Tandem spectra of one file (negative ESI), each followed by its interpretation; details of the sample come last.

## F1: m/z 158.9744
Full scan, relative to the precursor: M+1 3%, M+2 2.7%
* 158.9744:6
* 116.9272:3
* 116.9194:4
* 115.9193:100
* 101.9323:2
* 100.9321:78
Likely inorganic or metal-containing ion. Estimated probability 0.80. tR 19.6 min. Collision energy 21.5.

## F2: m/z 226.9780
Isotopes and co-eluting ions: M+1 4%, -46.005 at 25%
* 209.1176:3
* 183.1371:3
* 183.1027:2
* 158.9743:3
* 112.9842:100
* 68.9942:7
Likely inorganic or metal-containing ion. A better scan would help confirm this. Estimated probability 0.78. tR 19.6 min. Collision energy 21.5.

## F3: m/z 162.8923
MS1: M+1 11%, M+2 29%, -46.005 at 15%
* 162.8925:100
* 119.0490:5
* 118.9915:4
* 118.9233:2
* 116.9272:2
Likely inorganic or metal-containing ion. A better scan would help confirm this. Estimated probability 0.78. tR 19.6 min. Collision energy 21.5.

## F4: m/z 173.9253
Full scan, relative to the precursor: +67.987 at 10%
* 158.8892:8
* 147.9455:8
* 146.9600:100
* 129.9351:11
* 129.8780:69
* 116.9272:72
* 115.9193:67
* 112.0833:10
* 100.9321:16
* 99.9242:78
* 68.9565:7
Likely inorganic or metal-containing ion. Estimated probability 0.80. tR 19.6 min. Collision energy 21.5.

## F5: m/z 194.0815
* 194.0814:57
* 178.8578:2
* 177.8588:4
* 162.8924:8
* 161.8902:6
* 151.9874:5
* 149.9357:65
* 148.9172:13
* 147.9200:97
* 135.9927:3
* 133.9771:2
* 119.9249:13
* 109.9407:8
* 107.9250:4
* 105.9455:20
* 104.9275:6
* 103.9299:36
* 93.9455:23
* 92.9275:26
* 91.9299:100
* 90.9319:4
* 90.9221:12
Likely inorganic or metal-containing ion. Estimated probability 0.80. The spectrum may be mixed. tR 19.6 min. Collision energy 21.5.

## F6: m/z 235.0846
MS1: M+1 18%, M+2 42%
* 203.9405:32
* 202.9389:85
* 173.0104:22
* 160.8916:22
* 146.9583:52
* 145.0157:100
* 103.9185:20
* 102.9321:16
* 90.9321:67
Likely inorganic or metal-containing ion. A better scan would help confirm this. Estimated probability 0.78. tR 19.6 min. Collision energy 21.5.

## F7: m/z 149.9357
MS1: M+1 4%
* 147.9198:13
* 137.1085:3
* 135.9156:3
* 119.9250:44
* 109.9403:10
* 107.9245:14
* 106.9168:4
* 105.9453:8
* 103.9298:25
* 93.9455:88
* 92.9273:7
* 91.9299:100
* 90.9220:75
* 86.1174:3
Likely inorganic or metal-containing ion. Estimated probability 0.80. tR 19.6 min. Collision energy 21.5.

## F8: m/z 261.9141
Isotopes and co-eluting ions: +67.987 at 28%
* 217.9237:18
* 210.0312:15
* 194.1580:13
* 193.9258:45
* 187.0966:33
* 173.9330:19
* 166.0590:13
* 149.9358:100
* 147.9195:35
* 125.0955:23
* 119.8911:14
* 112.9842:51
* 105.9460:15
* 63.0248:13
Likely inorganic or metal-containing ion. Estimated probability 0.80. tR 19.6 min. Collision energy 21.5.

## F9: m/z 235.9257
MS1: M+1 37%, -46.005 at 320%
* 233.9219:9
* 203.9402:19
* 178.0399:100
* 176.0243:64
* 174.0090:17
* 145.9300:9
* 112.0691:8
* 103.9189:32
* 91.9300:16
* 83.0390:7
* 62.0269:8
Likely inorganic or metal-containing ion. A better scan would help confirm this. Estimated probability 0.78. tR 19.6 min. Collision energy 21.5.

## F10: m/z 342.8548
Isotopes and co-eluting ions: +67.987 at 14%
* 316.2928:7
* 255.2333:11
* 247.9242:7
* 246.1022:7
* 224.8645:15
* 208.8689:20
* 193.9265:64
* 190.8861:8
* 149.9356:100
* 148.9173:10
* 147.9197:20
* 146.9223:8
Likely inorganic or metal-containing ion. Estimated probability 0.80. tR 19.6 min. Collision energy 21.5.

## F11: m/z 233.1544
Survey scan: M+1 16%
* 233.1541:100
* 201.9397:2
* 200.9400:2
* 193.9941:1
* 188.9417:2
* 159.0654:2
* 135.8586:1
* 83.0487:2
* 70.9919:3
Likely inorganic or metal-containing ion. A better scan would help confirm this. Estimated probability 0.78. tR 19.6 min. Collision energy 21.5.

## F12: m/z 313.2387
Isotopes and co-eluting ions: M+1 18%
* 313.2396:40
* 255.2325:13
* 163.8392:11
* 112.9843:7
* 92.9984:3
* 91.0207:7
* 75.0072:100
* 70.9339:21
C18H33O4-; most likely C18H34O4 as [M-H]-. No structure assigned. Much of the strong signal is not assigned to this ion. tR 19.6 min. Collision energy 21.5.

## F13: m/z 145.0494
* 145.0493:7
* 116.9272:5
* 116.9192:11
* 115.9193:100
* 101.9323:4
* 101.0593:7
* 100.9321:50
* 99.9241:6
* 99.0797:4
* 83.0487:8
Likely inorganic or metal-containing ion. Estimated probability 0.80. The spectrum may be mixed. tR 19.6 min. Collision energy 21.5.

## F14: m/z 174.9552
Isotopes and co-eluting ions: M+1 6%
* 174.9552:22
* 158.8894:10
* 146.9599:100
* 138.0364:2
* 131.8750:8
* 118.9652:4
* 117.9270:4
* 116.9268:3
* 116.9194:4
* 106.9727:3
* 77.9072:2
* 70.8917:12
Likely inorganic or metal-containing ion. A better scan would help confirm this. Estimated probability 0.78. tR 19.6 min. Collision energy 21.5.

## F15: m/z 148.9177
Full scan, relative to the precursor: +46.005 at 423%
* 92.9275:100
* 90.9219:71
Likely inorganic or metal-containing ion. A better scan would help confirm this. Estimated probability 0.78. tR 19.6 min. Collision energy 21.5.

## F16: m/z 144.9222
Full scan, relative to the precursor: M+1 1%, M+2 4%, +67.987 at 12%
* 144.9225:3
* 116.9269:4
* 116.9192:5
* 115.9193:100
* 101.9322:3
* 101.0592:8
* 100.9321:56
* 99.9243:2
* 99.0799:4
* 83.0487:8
Likely inorganic or metal-containing ion. Estimated probability 0.80. tR 19.6 min. Collision energy 21.5.

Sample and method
Sample origin: Solanum lycopersicum
Mass spectrometer: Thermo Q Exactive Plus Orbitrap
Strain: Moneymaker
Method: C30 reversed phase, negative mode
Treatment: hypoxia (48 h waterlogging)
Extract: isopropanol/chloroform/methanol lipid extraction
Material: roots
Title: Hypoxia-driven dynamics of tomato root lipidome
